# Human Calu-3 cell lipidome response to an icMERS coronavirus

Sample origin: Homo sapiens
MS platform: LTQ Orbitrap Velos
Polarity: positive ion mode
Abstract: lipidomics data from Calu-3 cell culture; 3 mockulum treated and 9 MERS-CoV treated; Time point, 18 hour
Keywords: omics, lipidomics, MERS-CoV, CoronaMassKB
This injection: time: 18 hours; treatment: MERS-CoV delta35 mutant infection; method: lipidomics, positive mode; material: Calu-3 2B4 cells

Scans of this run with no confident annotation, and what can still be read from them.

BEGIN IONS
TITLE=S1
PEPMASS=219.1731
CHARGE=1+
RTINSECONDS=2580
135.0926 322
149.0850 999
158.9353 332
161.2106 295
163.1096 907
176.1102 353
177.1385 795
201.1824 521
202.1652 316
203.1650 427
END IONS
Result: No confident formula. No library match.

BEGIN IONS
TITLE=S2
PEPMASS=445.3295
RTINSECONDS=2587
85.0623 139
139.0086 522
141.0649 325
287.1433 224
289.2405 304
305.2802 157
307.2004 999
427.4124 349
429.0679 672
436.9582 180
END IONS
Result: Best ion formula, uncertain: C28H45O4+. This scan alone may not settle the call. Some main peaks are unassigned, so the spectrum may be mixed.

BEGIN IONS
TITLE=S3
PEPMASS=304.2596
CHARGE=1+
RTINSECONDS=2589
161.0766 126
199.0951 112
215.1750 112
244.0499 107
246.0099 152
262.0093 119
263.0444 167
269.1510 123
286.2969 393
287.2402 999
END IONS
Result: The ion is C18H35NNaO+. This ion alone may not settle the call. Some main peaks are unassigned, so the spectrum may be mixed.

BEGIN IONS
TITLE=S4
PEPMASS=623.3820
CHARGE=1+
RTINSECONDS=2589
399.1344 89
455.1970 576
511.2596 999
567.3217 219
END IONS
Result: Precursor loses C4H8 to 567.3217. Ranked ion formulas (unconfirmed): C38H56O5P+ (score 0.32, explains 96%). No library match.

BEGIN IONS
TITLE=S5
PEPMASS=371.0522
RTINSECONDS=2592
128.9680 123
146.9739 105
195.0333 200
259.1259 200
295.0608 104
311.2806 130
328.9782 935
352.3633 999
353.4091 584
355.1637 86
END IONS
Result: Likely metal adduct ion. This scan alone may not settle the call.

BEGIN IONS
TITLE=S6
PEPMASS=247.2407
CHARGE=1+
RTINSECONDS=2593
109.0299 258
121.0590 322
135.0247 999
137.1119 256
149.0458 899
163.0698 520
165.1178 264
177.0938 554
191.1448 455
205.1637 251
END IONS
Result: The ion is C18H31+. This scan alone may not settle the call. Some main peaks are unassigned, so the spectrum may be mixed.

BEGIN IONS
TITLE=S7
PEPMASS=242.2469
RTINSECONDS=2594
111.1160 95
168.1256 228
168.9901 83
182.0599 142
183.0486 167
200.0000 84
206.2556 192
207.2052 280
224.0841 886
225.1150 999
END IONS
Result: Best ion formula, uncertain: C15H32NO+. This scan alone may not settle the call. Some main peaks are unassigned, so the spectrum may be mixed.

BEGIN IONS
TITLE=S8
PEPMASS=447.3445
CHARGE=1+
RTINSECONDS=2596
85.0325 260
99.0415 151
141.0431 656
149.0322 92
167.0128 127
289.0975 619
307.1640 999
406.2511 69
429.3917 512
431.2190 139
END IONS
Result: Best ion formula, uncertain: C28H47O4+. This scan alone may not settle the call. Some main peaks are unassigned, so the spectrum may be mixed.

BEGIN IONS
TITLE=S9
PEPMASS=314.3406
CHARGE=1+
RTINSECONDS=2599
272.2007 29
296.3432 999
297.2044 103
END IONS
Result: Best ion formula, uncertain: C20H44NO+. This scan alone may not settle the call. Some main peaks are unassigned, so the spectrum may be mixed.

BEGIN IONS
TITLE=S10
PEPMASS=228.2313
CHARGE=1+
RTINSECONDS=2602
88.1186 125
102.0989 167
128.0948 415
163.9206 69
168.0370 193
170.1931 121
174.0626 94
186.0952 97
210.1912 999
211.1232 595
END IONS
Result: Best ion formula, uncertain: C14H30NO+. This scan alone may not settle the call. Some main peaks are unassigned, so the spectrum may be mixed.

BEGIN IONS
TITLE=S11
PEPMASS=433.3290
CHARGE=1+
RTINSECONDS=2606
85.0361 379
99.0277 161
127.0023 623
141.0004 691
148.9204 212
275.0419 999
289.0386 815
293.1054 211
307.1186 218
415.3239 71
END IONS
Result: Best ion formula, uncertain: C27H45O4+. This scan alone may not settle the call. Some main peaks are unassigned, so the spectrum may be mixed.

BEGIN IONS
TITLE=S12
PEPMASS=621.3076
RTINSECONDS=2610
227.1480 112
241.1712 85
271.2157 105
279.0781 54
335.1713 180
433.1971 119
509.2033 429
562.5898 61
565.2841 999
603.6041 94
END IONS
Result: Likely formula C33H50O7P2 ([M+H]+, ion C33H51O7P2+). This scan alone may not settle the call.
Candidates for C33H50O7P2 [M+H]+, with the chance of each: CC(C)(C)c1ccc(OP2OCC3(CO2)COP(=O)(Oc2ccc(C(C)(C)C)cc2C(C)(C)C)OC3)c(C(C)(C)C)c1: 0.29; CC(C)(C)c1ccc(OP2(=O)OCC3(CO2)COP(=O)(c2ccc(C(C)(C)C)cc2C(C)(C)C)OC3)c(C(C)(C)C)c1 (in silico): 0.03; something else: 0.68
Fragment ions: m/z 565.2841 C30H47O6P2+ (loss of C3H4O); m/z 279.0781 C14H16O4P+

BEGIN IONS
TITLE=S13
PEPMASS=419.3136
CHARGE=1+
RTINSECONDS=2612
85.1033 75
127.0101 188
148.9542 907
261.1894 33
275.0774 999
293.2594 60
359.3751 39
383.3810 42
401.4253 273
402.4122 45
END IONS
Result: The ion is C26H43O4+. This scan alone may not settle the call. Some main peaks are unassigned, so the spectrum may be mixed.

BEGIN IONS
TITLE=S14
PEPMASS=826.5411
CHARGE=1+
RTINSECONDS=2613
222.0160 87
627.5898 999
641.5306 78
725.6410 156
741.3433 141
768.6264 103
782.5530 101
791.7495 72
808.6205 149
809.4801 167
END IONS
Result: Best ion formula, uncertain: C41H81NO13P+. This ion alone may not settle the call.
Fragment ions: m/z 782.5530 C40H81NO11P+ (loss of CO2); m/z 627.5898 C39H79O5+ (loss of C2H2NO8P); m/z 222.0160 C6H9NO6P+

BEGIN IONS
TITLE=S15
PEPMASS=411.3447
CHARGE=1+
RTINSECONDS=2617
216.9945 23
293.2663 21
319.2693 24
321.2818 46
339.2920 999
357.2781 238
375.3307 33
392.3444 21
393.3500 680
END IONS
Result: Best ion formula, uncertain: C25H47O4+. This scan alone may not settle the call.
